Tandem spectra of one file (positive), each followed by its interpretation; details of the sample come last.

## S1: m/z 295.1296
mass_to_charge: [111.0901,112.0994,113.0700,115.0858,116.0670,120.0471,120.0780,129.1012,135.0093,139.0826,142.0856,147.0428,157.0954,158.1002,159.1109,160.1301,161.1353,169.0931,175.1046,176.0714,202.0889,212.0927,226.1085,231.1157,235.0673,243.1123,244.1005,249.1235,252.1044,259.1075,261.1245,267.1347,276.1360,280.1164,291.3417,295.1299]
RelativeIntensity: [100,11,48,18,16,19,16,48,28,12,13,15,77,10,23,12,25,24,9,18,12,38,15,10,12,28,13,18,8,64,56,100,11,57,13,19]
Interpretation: Tentative formulas, best first: C11H23N2O5S+ 0.26. Losses from the precursor: CO to 267.1347, 2 H2O to 259.1075, CH2O2 to 249.1235. Fragments with one fitting formula: 157.0954 C7H13N2O2+, 129.1012 C6H13N2O+, 115.0858 C5H11N2O+, 113.0700 C5H9N2O+, 111.0901 C6H11N2+. Retention time: 13.2 min. CE 21.

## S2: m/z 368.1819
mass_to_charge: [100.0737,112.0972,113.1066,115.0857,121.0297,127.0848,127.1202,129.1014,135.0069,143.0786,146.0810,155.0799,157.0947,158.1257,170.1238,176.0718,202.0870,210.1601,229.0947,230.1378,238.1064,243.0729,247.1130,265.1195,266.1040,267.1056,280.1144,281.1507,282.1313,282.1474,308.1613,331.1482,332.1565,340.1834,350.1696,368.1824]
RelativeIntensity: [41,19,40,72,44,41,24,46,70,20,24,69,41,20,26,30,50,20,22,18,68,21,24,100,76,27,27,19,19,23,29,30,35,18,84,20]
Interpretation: Tentative formulas, best first: C16H27N5O3P+ 0.09. Losses from the precursor: C2H4O2 to 308.1613. Fragments with one fitting formula: 155.0799 C7H11N2O2+, 129.1014 C6H13N2O+, 115.0857 C5H11N2O+, 113.1066 C6H13N2+. Retention time: 13.2 min. CE 27.

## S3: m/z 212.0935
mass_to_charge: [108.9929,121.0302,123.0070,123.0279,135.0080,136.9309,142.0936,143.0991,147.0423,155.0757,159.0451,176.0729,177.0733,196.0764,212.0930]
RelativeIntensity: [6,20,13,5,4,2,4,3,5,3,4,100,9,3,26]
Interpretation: Tentative formulas, best first: C7H18NO4S+ 0.40. Losses from the precursor: 2 H2O to 176.0729, C3H9NO2 to 121.0302. Retention time: 13.3 min. CE 14.5.

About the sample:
Species: Homo sapiens
MS platform: Agilent 6550 QTOF
Run details: material: follicular fluid; method: HILIC positive mode; fertility status: Control; sample source: Follicular fluid
Dataset: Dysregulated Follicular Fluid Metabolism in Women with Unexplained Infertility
